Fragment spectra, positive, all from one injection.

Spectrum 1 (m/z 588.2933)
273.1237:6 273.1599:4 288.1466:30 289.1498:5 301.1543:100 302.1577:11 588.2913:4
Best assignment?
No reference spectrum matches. Tentative formulas, best first: C28H47NO10P+ (100% of fragment height). Eluted at 6.0 min.

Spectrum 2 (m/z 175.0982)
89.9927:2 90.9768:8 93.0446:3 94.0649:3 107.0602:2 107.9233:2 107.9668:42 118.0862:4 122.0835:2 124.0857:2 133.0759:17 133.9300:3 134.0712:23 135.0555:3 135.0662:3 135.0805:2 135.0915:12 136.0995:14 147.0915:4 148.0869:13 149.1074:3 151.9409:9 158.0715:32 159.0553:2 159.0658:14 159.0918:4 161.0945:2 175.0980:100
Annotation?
Ion formula probably C9H11N4+. Eluted at 7.6 min.
Peaks: 93.0446 C5H5N2+; 94.0649 C6H8N+; 107.0602 C6H7N2+; 133.0759 C8H9N2+; 134.0712 C7H8N3+; 135.0662 C6H7N4+; 135.0915 C8H11N2+; 148.0869 C8H10N3+; 158.0715 C9H8N3+; 159.0658 C8H7N4+; 175.0980 precursor

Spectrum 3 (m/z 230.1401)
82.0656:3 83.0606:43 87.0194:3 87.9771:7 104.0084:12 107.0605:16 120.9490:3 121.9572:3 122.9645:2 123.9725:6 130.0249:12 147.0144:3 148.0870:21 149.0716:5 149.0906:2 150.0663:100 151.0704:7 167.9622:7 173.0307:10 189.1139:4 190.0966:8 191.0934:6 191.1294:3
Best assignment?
Ion formula probably C12H16N5+. The call may need more than this one scan. Some main peaks are unassigned, so the spectrum may be mixed. Eluted at 7.2 min.

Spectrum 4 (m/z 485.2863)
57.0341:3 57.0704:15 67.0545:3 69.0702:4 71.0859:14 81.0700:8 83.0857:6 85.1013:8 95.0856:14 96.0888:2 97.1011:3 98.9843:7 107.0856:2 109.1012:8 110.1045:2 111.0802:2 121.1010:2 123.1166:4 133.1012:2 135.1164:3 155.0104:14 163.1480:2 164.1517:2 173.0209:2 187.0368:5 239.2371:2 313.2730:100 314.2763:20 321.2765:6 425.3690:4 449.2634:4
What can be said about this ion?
A weak lead: LPG 16:0, C22H45O9P, [M+H]+. Eluted at 5.5 min.
Peaks: 57.0704 C4H9+; 69.0702 C5H9+; 71.0859 C5H11+; 81.0700 C6H9+; 83.0857 C6H11+; 85.1013 C6H13+; 95.0856 C7H11+; 98.9843 H4O4P+; 109.1012 C8H13+; 155.0104 C3H8O5P+; 187.0368 C4H12O6P+; 313.2730 C19H37O3+; 321.2765 C21H37O2+; 449.2634 C22H42O7P+

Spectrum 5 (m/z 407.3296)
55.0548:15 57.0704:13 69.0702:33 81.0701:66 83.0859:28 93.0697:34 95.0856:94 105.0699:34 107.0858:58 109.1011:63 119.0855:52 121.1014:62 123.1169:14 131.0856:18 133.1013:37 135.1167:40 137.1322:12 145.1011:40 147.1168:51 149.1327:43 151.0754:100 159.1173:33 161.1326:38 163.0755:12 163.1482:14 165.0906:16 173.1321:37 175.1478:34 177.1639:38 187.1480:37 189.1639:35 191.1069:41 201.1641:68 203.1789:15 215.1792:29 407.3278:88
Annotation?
Ion formula C29H43O+; adduct and structure open. Eluted at 5.4 min.
Peaks: 55.0548 C4H7+; 57.0704 C4H9+; 69.0702 C5H9+; 81.0701 C6H9+; 83.0859 C6H11+; 93.0697 C7H9+; 95.0856 C7H11+; 105.0699 C8H9+; 107.0858 C8H11+; 109.1011 C8H13+; 119.0855 C9H11+; 121.1014 C9H13+; 123.1169 C9H15+; 131.0856 C10H11+; 133.1013 C10H13+; 135.1167 C10H15+; 137.1322 C10H17+; 145.1011 C11H13+; 147.1168 C11H15+; 149.1327 C11H17+; 159.1173 C12H15+; 161.1326 C12H17+; 163.1482 C12H19+; 173.1321 C13H17+; 175.1478 C13H19+; 177.1639 C13H21+; 187.1480 C14H19+; 189.1639 C14H21+; 201.1641 C15H21+; 203.1789 C15H23+; 215.1792 C16H23+; 407.3278 precursor

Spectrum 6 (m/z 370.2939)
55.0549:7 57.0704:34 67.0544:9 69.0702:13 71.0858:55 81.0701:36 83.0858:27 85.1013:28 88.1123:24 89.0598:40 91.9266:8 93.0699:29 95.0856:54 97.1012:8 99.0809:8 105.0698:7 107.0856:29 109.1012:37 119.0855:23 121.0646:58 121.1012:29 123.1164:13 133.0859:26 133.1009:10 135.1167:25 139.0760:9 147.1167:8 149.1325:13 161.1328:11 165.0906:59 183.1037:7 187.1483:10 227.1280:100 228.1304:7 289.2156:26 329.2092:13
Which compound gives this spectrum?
Ion formula C21H40NO4+; adduct and structure open. This scan alone may not settle the call. Eluted at 5.5 min.
Peaks: 55.0549 C4H7+; 57.0704 C4H9+; 67.0544 C5H7+; 69.0702 C5H9+; 71.0858 C5H11+; 81.0701 C6H9+; 83.0858 C6H11+; 85.1013 C6H13+; 93.0699 C7H9+; 95.0856 C7H11+; 97.1012 C7H13+; 99.0809 C6H11O+; 105.0698 C8H9+; 107.0856 C8H11+; 109.1012 C8H13+; 119.0855 C9H11+; 121.0646 C8H9O+; 121.1012 C9H13+; 123.1164 C9H15+; 133.1009 C10H13+; 135.1167 C10H15+; 139.0760 C8H11O2+; 147.1167 C11H15+; 149.1325 C11H17+; 161.1328 C12H17+; 165.0906 C10H13O2+; 187.1483 C14H19+; 227.1280 C12H19O4+; 289.2156 C19H29O2+

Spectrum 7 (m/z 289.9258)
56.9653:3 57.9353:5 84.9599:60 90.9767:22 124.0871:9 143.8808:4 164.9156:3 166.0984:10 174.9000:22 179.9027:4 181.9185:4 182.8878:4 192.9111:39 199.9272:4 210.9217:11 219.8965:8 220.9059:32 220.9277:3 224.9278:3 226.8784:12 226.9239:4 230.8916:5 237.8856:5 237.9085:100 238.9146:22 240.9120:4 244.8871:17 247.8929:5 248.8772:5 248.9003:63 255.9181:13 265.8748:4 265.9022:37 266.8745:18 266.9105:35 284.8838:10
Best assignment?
Likely inorganic or metal-containing ion. Eluted at 7.9 min.

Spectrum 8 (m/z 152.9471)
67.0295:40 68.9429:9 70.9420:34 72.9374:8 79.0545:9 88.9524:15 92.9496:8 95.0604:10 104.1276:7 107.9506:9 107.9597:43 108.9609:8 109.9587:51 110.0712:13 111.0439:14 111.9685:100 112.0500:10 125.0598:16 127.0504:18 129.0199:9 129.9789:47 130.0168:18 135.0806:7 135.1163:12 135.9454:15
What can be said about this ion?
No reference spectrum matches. No confident formula. Eluted at 8.3 min.

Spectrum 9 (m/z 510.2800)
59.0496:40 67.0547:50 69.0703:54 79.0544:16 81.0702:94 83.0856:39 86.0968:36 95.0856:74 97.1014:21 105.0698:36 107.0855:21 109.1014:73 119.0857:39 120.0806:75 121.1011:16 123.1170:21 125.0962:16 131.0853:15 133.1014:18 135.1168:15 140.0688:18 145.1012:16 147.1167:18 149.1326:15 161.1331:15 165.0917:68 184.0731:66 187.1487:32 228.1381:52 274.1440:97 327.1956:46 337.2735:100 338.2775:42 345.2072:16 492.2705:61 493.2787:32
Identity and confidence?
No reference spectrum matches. Tentative formulas, best first: C28H41NNaO6+ (100% of fragment height); C25H40N3O8+ (96% of fragment height). Neutral losses: H2O to 492.2705. Low-mass fragments fit 161.1331 C12H17+, 149.1326 C11H17+, 147.1167 C11H15+, 145.1012 C11H13+, 135.1168 C10H15+, 133.1014 C10H13+, 131.0853 C10H11+, 123.1170 C9H15+, 121.1011 C9H13+, 120.0806 C8H10N+, 119.0857 C9H11+, 109.1014 C8H13+, 107.0855 C8H11+, 105.0698 C8H9+, 97.1014 C7H13+, 95.0856 C7H11+, 86.0968 C5H12N+, 83.0856 C6H11+, 81.0702 C6H9+, 79.0544 C6H7+, 69.0703 C5H9+, 67.0547 C5H7+, 59.0496 C3H7O+. Possible markers: 120.0806 (phenylalanine immonium). Eluted at 5.2 min.

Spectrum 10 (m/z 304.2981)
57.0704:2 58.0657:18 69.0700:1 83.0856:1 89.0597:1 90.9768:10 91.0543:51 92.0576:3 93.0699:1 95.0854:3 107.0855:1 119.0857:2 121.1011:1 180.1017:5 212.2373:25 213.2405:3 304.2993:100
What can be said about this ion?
Likely Benzododecinium, CCCCCCCCCCCC[N+](C)(C)Cc1ccccc1 or a close isomer (C21H38N, [M]+). Class: Benzene and substituted derivatives. Eluted at 5.3 min.
Peaks: 57.0704 C4H9+; 58.0657 C3H8N+; 91.0543 C7H7+; 95.0854 C7H11+; 119.0857 C9H11+; 212.2373 C14H30N+; 304.2993 precursor
Ranked candidates for C21H38N [M]+: Benzododecinium, CCCCCCCCCCCC[N+](C)(C)Cc1ccccc1, p=0.78; something else, p=0.22

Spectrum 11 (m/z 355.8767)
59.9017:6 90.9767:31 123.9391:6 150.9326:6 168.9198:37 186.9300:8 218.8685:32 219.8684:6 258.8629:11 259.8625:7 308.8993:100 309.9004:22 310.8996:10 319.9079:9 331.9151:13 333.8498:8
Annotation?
Likely inorganic or metal-containing ion. Eluted at 7.8 min.

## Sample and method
Organism: Mus musculus
MS platform: Q Exactive
Preparation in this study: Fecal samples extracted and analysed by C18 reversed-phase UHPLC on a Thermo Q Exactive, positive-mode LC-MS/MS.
Sample: treatment: control (no sleep disruption); method: C18 RP UHPLC, Q Exactive, positive mode; material: feces; latitude and longitude as deposited: 42.06 N, 87.67 W; time: day 2 of sleep disruption; medium: regular chow diet; strain: C57BL/6N
Study: ONR MouseStudy
Repository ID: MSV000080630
